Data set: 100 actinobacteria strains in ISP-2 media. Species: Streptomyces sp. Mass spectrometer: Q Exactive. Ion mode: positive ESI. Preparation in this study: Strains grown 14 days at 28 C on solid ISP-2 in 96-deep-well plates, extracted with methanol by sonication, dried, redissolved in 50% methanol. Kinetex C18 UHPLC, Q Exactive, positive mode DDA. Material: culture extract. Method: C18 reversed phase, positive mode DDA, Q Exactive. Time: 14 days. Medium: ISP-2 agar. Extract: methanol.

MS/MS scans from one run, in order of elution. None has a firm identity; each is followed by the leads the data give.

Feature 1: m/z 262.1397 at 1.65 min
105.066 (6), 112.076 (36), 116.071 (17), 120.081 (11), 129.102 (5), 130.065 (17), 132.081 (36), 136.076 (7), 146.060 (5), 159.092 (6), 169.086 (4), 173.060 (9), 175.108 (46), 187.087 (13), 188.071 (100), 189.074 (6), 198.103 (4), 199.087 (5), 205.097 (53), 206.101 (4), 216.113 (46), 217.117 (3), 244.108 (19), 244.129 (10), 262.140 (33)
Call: Precursor loses H2O to 244.129. Low-mass fragments fit 136.076 C8H10NO+, 120.081 C8H10N+, 116.071 C5H10NO2+, 112.076 C6H10NO+, 105.066 C3H9N2O2+. No confident formula. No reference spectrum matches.

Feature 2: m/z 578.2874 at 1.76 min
110.071 (6, C5H8N3+), 120.048 (29, C4H10NOS+), 127.039 (15, C6H7O3+), 129.102 (22, C6H13N2O+), 145.050 (33, C6H9O4+), 148.043 (7, C5H10NO2S+), 163.060 (11, C6H11O5+), 181.097 (6, C9H13N2O2+), 185.092 (5, C8H13N2O3+), 203.103 (5, C8H15N2O4+), 217.118 (3), 224.103 (4), 229.155 (100, C11H21N2O3+), 230.158 (7), 240.134 (5, C11H18N3O3+), 245.095 (10), 249.091 (4), 259.075 (5), 267.134 (11, C13H19N2O4+), 268.129 (12, C12H18N3O4+), 278.135 (5, C10H20N3O6+), 286.140 (6, C12H20N3O5+), 288.101 (10), 312.192 (14, C15H26N3O4+), 314.117 (6), 314.172 (3), 332.128 (22, C13H22N3O5S+), 350.138 (18, C13H24N3O6S+), 358.180 (22), 376.190 (44, C16H30N3O5S+), 377.194 (4), 380.146 (38, C9H26N5O9S+ loss of C15H18), 381.149 (15), 514.288 (17), 515.291 (3), 516.247 (4, C22H38N5O7S+ loss of C2H6O2)
Call: Ion formula probably C24H44N5O9S+. Confidence 0.59.

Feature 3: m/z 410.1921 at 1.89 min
110.071 (4), 129.102 (5, C6H13N2O+), 136.076 (15, C8H10NO+), 157.134 (4, C8H17N2O+), 165.055 (12, C9H9O3+), 182.081 (31, C9H12NO3+), 183.113 (23, C9H15N2O2+), 201.123 (100, C9H17N2O3+), 202.127 (6), 229.118 (34, C10H17N2O4+ loss of C9H11NO3), 251.103 (6, C12H15N2O4+ loss of C7H13NO3), 262.071 (3), 279.098 (6, C13H15N2O5+ loss of C6H13NO2), 297.108 (25, C13H17N2O6+ loss of C6H11NO)
Call: Tentatively Ile-Asp-Tyr, CCC(C)C(N)C(=O)NC(CC(=O)O)C(=O)NC(Cc1ccc(O)cc1)C(=O)O or a related isomer (C19H27N3O7, [M+H]+). Class: Polypeptides. Confidence 0.51.

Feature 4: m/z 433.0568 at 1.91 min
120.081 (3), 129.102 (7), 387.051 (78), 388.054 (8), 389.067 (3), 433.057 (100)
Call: Precursor loses CH2O2 to 387.051. Low-mass fragments fit 129.102 C6H13N2O+. No confident formula. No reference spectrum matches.

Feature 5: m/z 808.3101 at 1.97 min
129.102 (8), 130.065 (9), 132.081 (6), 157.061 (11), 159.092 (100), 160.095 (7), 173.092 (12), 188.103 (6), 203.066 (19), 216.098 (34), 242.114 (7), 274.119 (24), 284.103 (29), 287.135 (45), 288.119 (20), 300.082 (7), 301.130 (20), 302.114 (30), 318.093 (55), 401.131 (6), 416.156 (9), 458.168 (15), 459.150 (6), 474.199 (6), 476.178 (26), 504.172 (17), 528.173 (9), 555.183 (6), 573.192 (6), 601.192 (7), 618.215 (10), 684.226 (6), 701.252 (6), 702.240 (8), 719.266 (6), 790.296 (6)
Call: Low-mass fragments fit 173.092 C7H13N2O3+, 159.092 C10H11N2+, 157.061 C6H9N2O3+, 132.081 C9H10N+, 130.065 C9H8N+, 129.102 C6H13N2O+. Often a marker: 159.092 (tryptophan immonium); isomers are possible. No confident formula. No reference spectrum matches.

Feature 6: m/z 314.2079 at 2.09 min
129.102 (14, C6H13N2O+ loss of C9H15NO3), 155.082 (19, C7H11N2O2+ loss of C8H17NO2), 251.139 (12, C13H19N2O3+ loss of C2H9NO), 269.150 (100, C13H21N2O4+ loss of C2H7N), 270.153 (9)
Call: Ion formula probably C15H28N3O4+. This ion alone may not settle the call. Confidence 0.62.

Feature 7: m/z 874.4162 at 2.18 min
159.076 (12, C6H11N2O3+), 187.071 (13, C7H11N2O4+), 215.139 (97, C10H19N2O3+), 231.061 (18), 258.109 (8), 258.145 (9), 260.124 (18), 274.104 (10), 286.140 (12), 298.177 (10), 302.098 (100), 316.187 (33), 355.161 (13), 357.141 (9), 358.125 (11), 369.214 (14), 371.120 (23), 373.172 (15), 375.150 (12), 401.167 (30), 403.146 (13), 442.157 (54), 456.246 (12), 470.188 (14), 472.168 (33), 488.200 (9), 525.195 (13), 541.226 (21), 543.205 (47), 559.236 (13), 561.216 (15), 615.261 (11), 624.262 (10), 642.273 (22), 660.284 (18), 856.406 (8, C36H58N9O15+ loss of H2O)
Call: Likely formula C18H28N4O8 ([2M+NH4]+, ion C36H60N9O16+). This ion alone may not settle the call. Confidence 0.79.

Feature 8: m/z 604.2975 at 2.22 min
116.069 (19), 116.074 (4), 129.101 (11), 136.074 (20, C6H8N4+•), 136.080 (3), 169.132 (27), 183.148 (4), 197.127 (35, C8H15N5O+•), 201.122 (7), 227.103 (57, C10H15N2O4+), 229.119 (15, C10H17N2O4+), 229.155 (4, C11H21N2O3+), 233.129 (48, C13H17N2O2+), 245.114 (11, C10H17N2O5+), 261.124 (73, C14H17N2O3+), 262.127 (4), 293.113 (9, C14H17N2O5+), 301.212 (4), 302.217 (3), 305.147 (26), 323.194 (8), 326.171 (81, C15H24N3O5+), 327.175 (7), 342.182 (22, C19H24N3O3+), 360.192 (41, C19H26N3O4+), 361.196 (5), 390.166 (6, C19H24N3O6+), 441.235 (23, C20H33N4O7+ loss of C9H9NO2), 461.240 (26, C23H33N4O6+ loss of C6H9NO3), 462.243 (4), 489.235 (100, C24H33N4O7+ loss of C5H9NO2), 490.238 (17), 491.215 (4), 507.246 (5, C24H35N4O8+ loss of C5H7NO), 604.299 (28, C29H42N5O9+ precursor)
Call: Likely beta-casochemotide-1, CC(C)C(NC(=O)C1CCCN1C(=O)C(N)Cc1ccc(O)cc1)C(=O)NC(CCC(=O)O)C(=O)N1CCCC1C(=O)O or a close isomer (C29H41N5O9, [M+H]+). Class: Polypeptides. Confidence 0.73.
Possible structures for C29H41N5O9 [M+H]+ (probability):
beta-casochemotide-1, CC(C)C(NC(=O)C1CCCN1C(=O)C(N)Cc1ccc(O)cc1)C(=O)NC(CCC(=O)O)C(=O)N1CCCC1C(=O)O (73%)
other (27%)

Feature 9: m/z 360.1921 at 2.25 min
116.071 (4), 126.055 (7, C6H8NO2+), 127.087 (17, C6H11N2O+), 155.082 (10, C7H11N2O2+), 195.113 (7, C10H15N2O2+ loss of C9H11NO2), 217.134 (17, C13H17N2O+ loss of C6H9NO3), 229.155 (7, C11H21N2O3+ loss of C8H5NO), 245.129 (6, C14H17N2O2+ loss of C5H9NO2), 263.139 (100, C14H19N2O3+ loss of C5H7NO), 264.143 (7), 302.150 (4), 360.192 (46, C19H26N3O4+ precursor)
Call: Tentatively Pro-Pro-Phe, O=C(O)C(Cc1ccccc1)NC(=O)C1CCCN1C(=O)C1CCCN1 or a related isomer (C19H25N3O4, [M+H]+). Class: Polypeptides. Confidence 0.53.
Possible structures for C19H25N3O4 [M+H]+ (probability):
Pro-Pro-Phe, O=C(O)C(Cc1ccccc1)NC(=O)C1CCCN1C(=O)C1CCCN1 (53%)
Pro-Phe-Pro, O=C(NC(Cc1ccccc1)C(=O)N1CCCC1C(=O)O)C1CCCN1 (7%)
Phe-Pro-Pro, NC(Cc1ccccc1)C(=O)N1CCCC1C(=O)N1CCCC1C(=O)O (3%)
other (37%)

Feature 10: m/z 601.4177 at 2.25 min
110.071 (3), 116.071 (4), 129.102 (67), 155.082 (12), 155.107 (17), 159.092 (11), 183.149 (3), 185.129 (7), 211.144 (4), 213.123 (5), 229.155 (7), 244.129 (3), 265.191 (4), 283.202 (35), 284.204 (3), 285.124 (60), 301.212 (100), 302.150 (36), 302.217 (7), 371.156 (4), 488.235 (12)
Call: The ion at 301.212 would be the monomer if this is a proton-bound dimer. Low-mass fragments fit 159.092 C10H11N2+, 155.107 C9H15O2+, 129.102 C6H13N2O+. Formula candidates: C30H57N4O8+ (89% of fragment height). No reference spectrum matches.

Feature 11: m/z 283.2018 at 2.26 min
109.101 (7, C8H13+ loss of C7H14N2O3), 129.102 (40, C6H13N2O+ loss of C9H14O2), 137.096 (4), 155.082 (11, C7H11N2O2+ loss of C8H16O), 155.107 (25, C9H15O2+ loss of C6H12N2O), 178.086 (6), 197.128 (4), 225.160 (29, C12H21N2O2+ loss of C3H6O), 237.102 (8), 242.186 (24), 249.102 (25), 265.155 (6), 265.191 (6, C15H25N2O2+ loss of H2O), 266.129 (7), 267.113 (100), 283.202 (13, C15H27N2O3+ precursor)
Call: The ion is C15H27N2O3+. This ion alone may not settle the call. Confidence 0.93.

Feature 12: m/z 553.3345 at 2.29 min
129.102 (5, C6H13N2O+), 147.077 (11, C5H11N2O3+), 183.149 (5, C10H19N2O+), 197.129 (5, C10H17N2O2+), 211.144 (15, C11H19N2O2+), 227.103 (5, C10H15N2O4+), 235.083 (8, C10H11N4O3+), 244.129 (100, C10H18N3O4+), 245.114 (5), 245.133 (6), 263.139 (7, C14H19N2O3+), 292.104 (11, C12H14N5O4+), 310.213 (4, C16H28N3O3+), 343.198 (5, C15H27N4O5+), 536.225 (4), 553.337 (7, C26H45N6O7+ precursor)
Call: Tentatively CC(C)CC(N)C(=O)N1CCCC1C(=O)NC(C(=O)N1CCCC1C(=O)NC(CCC(N)=O)C(=O)O)C(C)C or a related isomer (C26H44N6O7, [M+H]+). Confidence 0.50.

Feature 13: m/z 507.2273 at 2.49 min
110.071 (8, C5H8N3+), 116.071 (43, C5H10NO2+), 120.081 (43, C8H10N+), 129.102 (31, C6H13N2O+), 136.076 (8, C8H10NO+), 166.086 (9, C9H12NO2+), 181.097 (34, C9H13N2O2+), 187.071 (7, C7H11N2O4+), 201.124 (7, C9H17N2O3+), 215.139 (9, C10H19N2O3+), 217.101 (14), 217.134 (6, C13H17N2O+), 227.118 (6), 228.134 (5, C10H18N3O3+), 229.155 (18, C11H21N2O3+), 245.096 (72), 245.129 (12, C14H17N2O2+), 251.103 (11, C12H15N2O4+), 254.129 (10, C15H16N3O+), 255.113 (33), 263.139 (65, C14H19N2O3+), 264.143 (5), 279.098 (10, C13H15N2O5+), 279.134 (18, C14H19N2O4+), 283.108 (21), 300.135 (20, C16H18N3O3+), 310.155 (16, C18H20N3O2+ loss of C6H15NO4S), 328.166 (53, C18H22N3O3+ loss of C6H13NO3S), 329.170 (6), 374.153 (15, C19H24N3O3S+ loss of C5H11NO3), 392.164 (100, C19H26N3O4S+ loss of C5H9NO2), 393.167 (12), 398.171 (8, C21H24N3O5+ loss of C3H11NOS), 443.229 (28, C23H31N4O5+ loss of CH4OS), 489.217 (10, C24H33N4O5S+ loss of H2O), 507.227 (15, C24H35N4O6S+ precursor)
Call: Likely formula C24H34N4O6S ([M+H]+, ion C24H35N4O6S+). Class: Polypeptides. Confidence 0.90.
Possible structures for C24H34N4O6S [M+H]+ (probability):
CS(=O)CCC(N)C(=O)N1CCCC1C(=O)NC(Cc1ccccc1)C(=O)N1CCCC1C(=O)O (in silico) (11%)
other (89%)

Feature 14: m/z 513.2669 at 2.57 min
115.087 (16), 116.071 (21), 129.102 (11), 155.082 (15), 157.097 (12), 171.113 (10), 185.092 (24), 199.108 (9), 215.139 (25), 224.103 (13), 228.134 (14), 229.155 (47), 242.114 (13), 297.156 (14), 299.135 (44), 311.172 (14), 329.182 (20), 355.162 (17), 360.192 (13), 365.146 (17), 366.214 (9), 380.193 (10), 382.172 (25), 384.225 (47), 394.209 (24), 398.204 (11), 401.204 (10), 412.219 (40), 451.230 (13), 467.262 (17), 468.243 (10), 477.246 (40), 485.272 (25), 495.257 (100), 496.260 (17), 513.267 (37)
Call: Precursor loses H2O to 495.257, CO to 485.272, 2 H2O to 477.246, C5H7NO3 to 384.225. Low-mass fragments fit 157.097 C7H13N2O2+, 155.082 C7H11N2O2+, 129.102 C6H13N2O+, 116.071 C5H10NO2+, 115.087 C5H11N2O+. Formula candidates: C22H37N6O8+ (96% of fragment height). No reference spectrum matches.

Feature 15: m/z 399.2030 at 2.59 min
116.071 (8, C5H10NO2+), 121.028 (7, C7H5O2+), 125.071 (21, C6H9N2O+), 126.055 (7, C6H8NO2+), 127.087 (10, C6H11N2O+), 129.102 (5, C6H13N2O+), 145.097 (3), 155.082 (12, C7H11N2O2+), 159.092 (6, C10H11N2+), 167.118 (3), 180.066 (9, C9H10NO3+), 188.071 (6, C11H10NO2+), 191.103 (15, C7H15N2O4+), 195.113 (7, C10H15N2O2+), 205.097 (9, C11H13N2O2+ loss of C10H14N2O2), 208.061 (7, C10H10NO4+ loss of C11H17N3), 213.123 (4, C10H17N2O3+ loss of C11H10N2O), 229.155 (4), 256.145 (37, C15H18N3O+ loss of C6H9NO3), 278.135 (5), 284.140 (44, C16H18N3O2+ loss of C5H9NO2), 285.125 (4), 285.142 (5), 302.150 (100, C16H20N3O3+ loss of C5H7NO), 303.154 (11), 399.203 (50, C21H27N4O4+ precursor)
Call: Tentatively O=C(O)C(Cc1c[nH]c2ccccc12)NC(=O)C1CCCN1C(=O)C1CCCN1 or a related isomer (C21H26N4O4, [M+H]+). Confidence 0.52.
Possible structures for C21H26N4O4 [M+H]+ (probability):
O=C(O)C(Cc1c[nH]c2ccccc12)NC(=O)C1CCCN1C(=O)C1CCCN1 (41%)
other (59%)

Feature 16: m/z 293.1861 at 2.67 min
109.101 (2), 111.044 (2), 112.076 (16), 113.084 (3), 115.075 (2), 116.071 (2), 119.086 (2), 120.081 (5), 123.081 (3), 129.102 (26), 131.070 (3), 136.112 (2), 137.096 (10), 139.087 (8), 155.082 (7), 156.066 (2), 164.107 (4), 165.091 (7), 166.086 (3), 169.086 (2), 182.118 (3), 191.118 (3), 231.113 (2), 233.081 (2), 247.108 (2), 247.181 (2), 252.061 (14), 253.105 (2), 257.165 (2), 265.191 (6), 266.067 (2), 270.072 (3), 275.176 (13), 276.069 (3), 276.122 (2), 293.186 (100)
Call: Precursor loses H2O to 275.176, CO to 265.191. Low-mass fragments fit 164.107 C10H14NO+, 156.066 C7H10NO3+, 139.087 C7H11N2O+, 137.096 C9H13O+, 136.112 C9H14N+, 131.070 C6H11O3+, 129.102 C6H13N2O+, 123.081 C8H11O+, 120.081 C8H10N+, 119.086 C9H11+, 116.071 C5H10NO2+, 115.075 C6H11O2+, 112.076 C6H10NO+, 109.101 C8H13+. Often a marker: 120.081 (phenylalanine immonium); isomers are possible. No confident formula. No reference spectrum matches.
